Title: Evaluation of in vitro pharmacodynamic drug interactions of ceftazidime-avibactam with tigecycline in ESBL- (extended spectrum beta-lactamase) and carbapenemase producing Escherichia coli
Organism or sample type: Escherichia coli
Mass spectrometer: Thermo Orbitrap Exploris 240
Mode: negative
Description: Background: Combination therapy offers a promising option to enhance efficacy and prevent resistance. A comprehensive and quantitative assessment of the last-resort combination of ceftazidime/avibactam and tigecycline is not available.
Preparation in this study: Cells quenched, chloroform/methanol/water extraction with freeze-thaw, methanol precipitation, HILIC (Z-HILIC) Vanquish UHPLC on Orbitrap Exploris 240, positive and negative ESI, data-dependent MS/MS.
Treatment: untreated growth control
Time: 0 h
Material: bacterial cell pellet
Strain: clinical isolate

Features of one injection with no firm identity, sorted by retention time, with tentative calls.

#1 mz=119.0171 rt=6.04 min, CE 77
60.9754   13% [CHOS- (loss of C3H6O)]
76.9702   67% [CHO2S- (loss of C3H6)]
89.0344   13%
119.0170   100% [C4H7O2S- precursor]
Interpretation: Ion formula C4H7O2S-; adduct and structure open. A better scan would help confirm this.

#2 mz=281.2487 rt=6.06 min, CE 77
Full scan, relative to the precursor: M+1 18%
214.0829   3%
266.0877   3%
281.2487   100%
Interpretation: Ion formula C18H33O2-; adduct and structure open. A better scan would help confirm this.

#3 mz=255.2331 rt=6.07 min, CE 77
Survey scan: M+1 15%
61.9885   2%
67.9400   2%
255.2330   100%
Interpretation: Ion formula C16H31O2-; adduct and structure open. A better scan would help confirm this.

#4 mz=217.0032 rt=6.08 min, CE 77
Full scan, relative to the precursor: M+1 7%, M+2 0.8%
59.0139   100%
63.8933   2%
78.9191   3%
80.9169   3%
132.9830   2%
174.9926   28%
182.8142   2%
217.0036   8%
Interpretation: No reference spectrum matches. Candidate ion formulas, none certain: C4H11O6P2-, score 0.19. Losses from the precursor: C2H2O to 174.9926.

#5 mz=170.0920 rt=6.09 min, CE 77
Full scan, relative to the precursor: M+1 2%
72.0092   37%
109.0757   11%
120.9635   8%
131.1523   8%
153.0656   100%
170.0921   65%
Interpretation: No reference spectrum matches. No formula scored well. Losses from the precursor: NH3 to 153.0656.

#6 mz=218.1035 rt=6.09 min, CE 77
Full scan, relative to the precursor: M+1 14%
59.0140   43% [C2H3O2- acetate or sugar cross-ring ion]
60.0175   29%
64.0072   18%
71.0504   23% [C4H7O- (*C(C)(C)CO)]
84.0230   16%
88.0405   100% [C3H6NO2-]
96.9379   14%
146.0826   81% [C6H12NO3- (*NC(=O)C(O)C(C)(C)CO)]
175.9977   17%
218.1050   14% [C9H16NO5- precursor]
Interpretation: [M-H]- of C9H17NO5, probably pantothenic acid, CC(C)(CO)C(O)C(=O)NCCC(=O)O.
Possible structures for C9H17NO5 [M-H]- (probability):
  pantothenic acid, CC(C)(CO)C(O)C(=O)NCCC(=O)O (0.74)
  CC(C)(CO)C(O)C(=O)OCCC(N)=O (0.05)
  3-[(3,5-dihydroxy-3-methylpentanoyl)amino]propanoic acid, CC(O)(CCO)CC(=O)NCCC(=O)O (0.03)
  something else (0.18)

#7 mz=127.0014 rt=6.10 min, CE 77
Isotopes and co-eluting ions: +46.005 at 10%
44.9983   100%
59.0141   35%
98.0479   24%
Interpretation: Probably not a sample metabolite as such: salt cluster ion, C3H4O4Na-.

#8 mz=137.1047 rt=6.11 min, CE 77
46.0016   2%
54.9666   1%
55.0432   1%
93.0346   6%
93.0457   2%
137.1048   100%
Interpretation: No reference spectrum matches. No formula scored well.

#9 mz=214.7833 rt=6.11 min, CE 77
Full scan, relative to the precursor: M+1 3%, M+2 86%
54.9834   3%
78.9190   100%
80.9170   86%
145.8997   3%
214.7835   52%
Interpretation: Likely inorganic or metal-containing ion.

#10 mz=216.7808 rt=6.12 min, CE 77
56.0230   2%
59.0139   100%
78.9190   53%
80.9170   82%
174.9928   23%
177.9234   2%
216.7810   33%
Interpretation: Likely inorganic or metal-containing ion. The spectrum may be mixed.

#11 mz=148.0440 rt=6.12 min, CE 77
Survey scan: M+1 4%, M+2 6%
46.9962   100% [CH3S-]
58.8998   4%
61.9885   6%
78.9831   4%
119.9347   3%
148.0446   4% [C5H10NO2S- precursor]
Interpretation: C5H10NO2S-; most likely C5H11NO2S as [M-H]-. No structure assigned.
Possible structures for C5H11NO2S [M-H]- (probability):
  Methionine, CSCCC(N)C(=O)O (0.30)
  something else (0.70)

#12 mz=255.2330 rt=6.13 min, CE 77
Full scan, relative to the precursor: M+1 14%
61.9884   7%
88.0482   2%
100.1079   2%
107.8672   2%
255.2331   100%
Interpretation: Tentative composition C16H31O2-.

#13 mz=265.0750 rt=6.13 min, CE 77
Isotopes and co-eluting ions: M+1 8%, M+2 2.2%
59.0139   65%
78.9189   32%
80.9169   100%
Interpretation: Tentative composition C10H17O6S-. A better scan would help confirm this. Some main peaks are unassigned, so the spectrum may be mixed.

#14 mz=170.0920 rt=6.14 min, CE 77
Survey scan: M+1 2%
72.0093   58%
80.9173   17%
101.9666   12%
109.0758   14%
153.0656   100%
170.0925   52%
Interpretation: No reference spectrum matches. No formula scored well. Losses from the precursor: NH3 to 153.0656.

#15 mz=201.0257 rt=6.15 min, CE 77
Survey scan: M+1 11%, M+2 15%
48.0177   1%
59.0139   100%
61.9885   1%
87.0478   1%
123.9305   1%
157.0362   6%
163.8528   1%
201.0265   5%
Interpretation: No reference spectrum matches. Candidate ion formulas, none certain: C5H13O4S2-, score 0.12.

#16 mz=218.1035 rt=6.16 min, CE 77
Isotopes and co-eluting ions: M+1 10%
57.0214   8%
59.0140   28% [C2H3O2- acetate or sugar cross-ring ion]
71.0140   13% [C3H3O2-]
71.0505   14% [C4H7O- (*C(C)(C)CO)]
78.9193   50%
80.9169   86%
88.0406   100% [C3H6NO2-]
146.0824   68% [C6H12NO3- (*NC(=O)C(O)C(C)(C)CO)]
218.1044   11% [C9H16NO5- precursor]
Interpretation: [M-H]- of C9H17NO5, probably pantothenic acid, CC(C)(CO)C(O)C(=O)NCCC(=O)O. Likely class: Organooxygen compounds.
Possible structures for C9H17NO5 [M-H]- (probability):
  pantothenic acid, CC(C)(CO)C(O)C(=O)NCCC(=O)O (0.75)
  CC(C)(CO)C(O)C(=O)OCCC(N)=O (0.06)
  something else (0.19)
